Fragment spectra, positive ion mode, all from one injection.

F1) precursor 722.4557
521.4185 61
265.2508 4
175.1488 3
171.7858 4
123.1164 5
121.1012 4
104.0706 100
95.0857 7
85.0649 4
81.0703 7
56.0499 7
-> Low-mass fragments fit 104.0706 C4H10NO2+, 95.0857 C7H11+, 81.0703 C6H9+, 56.0499 C3H6N+. Observed at 17.8 min.

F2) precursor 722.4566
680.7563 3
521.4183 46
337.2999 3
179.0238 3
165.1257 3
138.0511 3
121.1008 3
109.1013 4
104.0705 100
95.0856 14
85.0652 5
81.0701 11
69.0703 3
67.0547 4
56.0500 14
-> Low-mass fragments fit 104.0705 C4H10NO2+, 95.0856 C7H11+, 81.0701 C6H9+, 56.0500 C3H6N+. Observed at 18.7 min.

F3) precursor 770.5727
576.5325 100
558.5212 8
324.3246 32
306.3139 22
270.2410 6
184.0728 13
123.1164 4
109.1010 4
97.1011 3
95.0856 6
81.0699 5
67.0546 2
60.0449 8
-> Low-mass fragments fit 95.0856 C7H11+, 60.0449 C2H6NO+. Observed at 17.3 min.

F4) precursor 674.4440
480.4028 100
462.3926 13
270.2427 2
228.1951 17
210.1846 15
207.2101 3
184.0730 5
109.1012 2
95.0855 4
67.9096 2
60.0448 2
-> Tentative formulas, best first: C35H64NO11+ (score 0.70, explains 89%). Under C35H64NO11+: peaks explained: 480.4028 C29H54NO4+, 462.3926 C29H52NO3+, 228.1951 C13H26NO2+, 210.1846 C13H24NO+, 95.0855 C7H11+. Observed at 17.9 min.

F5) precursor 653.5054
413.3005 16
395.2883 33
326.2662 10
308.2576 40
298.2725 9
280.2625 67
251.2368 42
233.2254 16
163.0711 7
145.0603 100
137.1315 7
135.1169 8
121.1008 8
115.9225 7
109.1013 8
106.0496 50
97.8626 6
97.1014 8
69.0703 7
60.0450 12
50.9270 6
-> [M+H]+ of C37H68N2O7; a weak lead is CCCCCC=CCCCCCCCC(=O)OC(CCCCCCCC)CCCCCCCC(=O)NCC(=O)NC(CO)C(=O)O or something close to it. Class: Carboxylic acids and derivatives. Observed at 17.8 min.
Chance of each structure for C37H68N2O7 [M+H]+: CC(C)CCCCCCCC=CCCC(=O)OC(CCCCCCCCCCCC(C)C)CC(=O)NCC(=O)NC(CO)C(=O)O: 0.30 | CCCCCC=CCCCCCCCC(=O)OC(CCCCCCCC)CCCCCCCC(=O)NCC(=O)NC(CO)C(=O)O: 0.08 | not listed: 0.62
Annotated peaks: 60.0450 = C2H6NO+ | 69.0703 = C5H9+ | 97.1014 = C7H13+ | 106.0496 = C3H8NO3+ | 109.1013 = C8H13+ | 121.1008 = C9H13+ | 135.1169 = C10H15+ | 137.1315 = C10H17+ | 145.0603 = C5H9N2O3+ | 163.0711 = C5H11N2O4+ | 233.2254 = C17H29+ | 251.2368 = C17H31O+ | 280.2625 = C18H34NO+ | 298.2725 = C18H36NO2+ | 308.2576 = C19H34NO2+ | 395.2883 = C22H39N2O4+ | 413.3005 = C22H41N2O5+

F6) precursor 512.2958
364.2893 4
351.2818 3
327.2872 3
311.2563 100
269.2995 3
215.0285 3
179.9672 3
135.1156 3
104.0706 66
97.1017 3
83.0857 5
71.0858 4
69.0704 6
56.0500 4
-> Low-mass fragments fit 104.0706 C4H10NO2+, 69.0704 C5H9+. Observed at 17.5 min.

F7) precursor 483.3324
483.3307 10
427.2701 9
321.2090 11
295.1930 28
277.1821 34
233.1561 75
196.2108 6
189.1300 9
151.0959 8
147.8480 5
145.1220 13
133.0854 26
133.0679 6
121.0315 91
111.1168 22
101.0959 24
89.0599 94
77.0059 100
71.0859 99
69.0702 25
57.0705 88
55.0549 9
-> Ion formula probably C24H51O7S+. Observed at 18.0 min.
Annotated peaks: 55.0549 = C4H7+ | 57.0705 = C4H9+ | 69.0702 = C5H9+ | 71.0859 = C5H11+ | 77.0059 = C2H5OS+ | 101.0959 = C6H13O+ | 111.1168 = C8H15+ | 121.0315 = C4H9O2S+ | 133.0679 = C6H13OS+ | 145.1220 = C8H17O2+ | 151.0959 = C6H15O4+ | 189.1300 = C10H21OS+ | 233.1561 = C12H25O2S+ | 277.1821 = C14H29O3S+ | 295.1930 = C14H31O4S+ | 321.2090 = C16H33O4S+ | 427.2701 = C20H43O7S+ | 483.3307 = precursor

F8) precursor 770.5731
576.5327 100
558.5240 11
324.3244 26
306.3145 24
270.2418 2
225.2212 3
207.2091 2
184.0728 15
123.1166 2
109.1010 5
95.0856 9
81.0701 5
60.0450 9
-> Low-mass fragments fit 95.0856 C7H11+, 60.0450 C2H6NO+. Observed at 16.9 min.

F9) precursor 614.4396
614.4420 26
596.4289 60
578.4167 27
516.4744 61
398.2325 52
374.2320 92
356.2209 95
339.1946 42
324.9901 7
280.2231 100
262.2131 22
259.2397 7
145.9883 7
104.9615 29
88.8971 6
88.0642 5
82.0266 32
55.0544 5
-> Ion formula probably C32H65NNaO6S+. Observed at 18.6 min.
Chance of each structure for C32H65NO6S [M+Na]+: CC(C)CCCCCCCCCCCC(O)C(CS(=O)(=O)O)NC(=O)C(O)CCCCCCCCCCC(C)C: 0.19 | not listed: 0.81
Annotated peaks: 55.0544 = C4H7+ | 82.0266 = C2H5NNaO+ | 104.9615 = H2NaO3S+ | 145.9883 = C2H5NNaO3S+ | 262.2131 = C15H29NNaO+ | 280.2231 = C15H31NNaO2+ | 339.1946 = C17H32NaO3S+ | 374.2320 = C17H37NNaO4S+ | 398.2325 = C19H37NNaO4S+ | 516.4744 = C32H63NNaO2+ | 596.4289 = C32H63NNaO5S+ | 614.4420 = precursor

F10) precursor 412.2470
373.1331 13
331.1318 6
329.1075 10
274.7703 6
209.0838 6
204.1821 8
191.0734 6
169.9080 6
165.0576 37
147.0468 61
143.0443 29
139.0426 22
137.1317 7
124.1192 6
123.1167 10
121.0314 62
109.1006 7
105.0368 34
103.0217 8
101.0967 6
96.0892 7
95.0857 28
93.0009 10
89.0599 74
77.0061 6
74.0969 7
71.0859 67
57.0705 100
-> Low-mass fragments fit 143.0443 C5H7N2O3+, 137.1317 C10H17+, 123.1167 C9H15+, 109.1006 C8H13+, 95.0857 C7H11+, 89.0599 C4H9O2+, 74.0969 C4H12N+, 71.0859 C5H11+, 57.0705 C4H9+. Possible markers: 89.0599 (polyethylene glycol unit). Observed at 17.3 min.

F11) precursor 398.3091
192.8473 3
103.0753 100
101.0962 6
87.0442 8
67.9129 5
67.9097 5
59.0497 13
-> Low-mass fragments fit 103.0753 C5H11O2+, 101.0962 C6H13O+, 87.0442 C4H7O2+, 59.0497 C3H7O+. Observed at 18.3 min.

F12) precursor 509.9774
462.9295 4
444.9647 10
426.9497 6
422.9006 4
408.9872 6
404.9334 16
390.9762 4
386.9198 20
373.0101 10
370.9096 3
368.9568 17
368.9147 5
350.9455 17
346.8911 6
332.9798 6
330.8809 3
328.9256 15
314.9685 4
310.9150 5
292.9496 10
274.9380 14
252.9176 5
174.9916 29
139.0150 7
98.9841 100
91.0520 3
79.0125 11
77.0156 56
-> Reads as inorganic or metal-containing ion. Observed at 17.1 min.

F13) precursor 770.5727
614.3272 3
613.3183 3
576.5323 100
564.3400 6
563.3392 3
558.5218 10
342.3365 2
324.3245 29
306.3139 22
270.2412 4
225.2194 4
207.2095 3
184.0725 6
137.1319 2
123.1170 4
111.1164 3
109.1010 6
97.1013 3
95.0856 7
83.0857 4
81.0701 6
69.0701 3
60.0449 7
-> Low-mass fragments fit 109.1010 C8H13+, 95.0856 C7H11+, 81.0701 C6H9+, 60.0449 C2H6NO+. Observed at 18.7 min.

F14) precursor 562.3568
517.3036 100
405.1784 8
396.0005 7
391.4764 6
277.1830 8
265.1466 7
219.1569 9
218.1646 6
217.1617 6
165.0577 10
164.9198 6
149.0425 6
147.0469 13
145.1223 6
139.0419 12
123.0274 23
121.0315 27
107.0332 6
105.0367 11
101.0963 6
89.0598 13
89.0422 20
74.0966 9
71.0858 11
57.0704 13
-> Low-mass fragments fit 145.1223 C8H17O2+, 107.0332 C3H7O4+, 101.0963 C6H13O+, 89.0598 C4H9O2+, 74.0966 C4H12N+, 71.0858 C5H11+, 57.0704 C4H9+. Observed at 17.8 min.

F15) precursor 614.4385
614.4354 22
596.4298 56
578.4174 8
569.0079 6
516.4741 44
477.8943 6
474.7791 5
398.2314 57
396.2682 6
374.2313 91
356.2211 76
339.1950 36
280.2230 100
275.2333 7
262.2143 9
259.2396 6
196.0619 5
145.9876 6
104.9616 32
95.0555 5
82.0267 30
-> Ion formula probably C32H65NNaO6S+. Observed at 17.8 min.
Chance of each structure for C32H65NO6S [M+Na]+: CC(C)CCCCCCCCCCCC(O)C(CS(=O)(=O)O)NC(=O)C(O)CCCCCCCCCCC(C)C: 0.19 | not listed: 0.81
Annotated peaks: 82.0267 = C2H5NNaO+ | 104.9616 = H2NaO3S+ | 145.9876 = C2H5NNaO3S+ | 262.2143 = C15H29NNaO+ | 275.2333 = C17H32NaO+ | 339.1950 = C17H32NaO3S+ | 356.2211 = C17H35NNaO3S+ | 398.2314 = C19H37NNaO4S+ | 516.4741 = C32H63NNaO2+ | 596.4298 = C32H63NNaO5S+ | 614.4354 = precursor

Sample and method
Sample origin: Limimaricola aestuariicola
Acquired on: Q Exactive Plus
Preparation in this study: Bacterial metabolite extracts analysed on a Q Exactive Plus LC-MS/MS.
Setting: Wadden Sea isolate
Material: bacterial metabolite extract
Title: microbeMASST submission MPI Bremen
Keywords: Bacteria, Metabolite extract
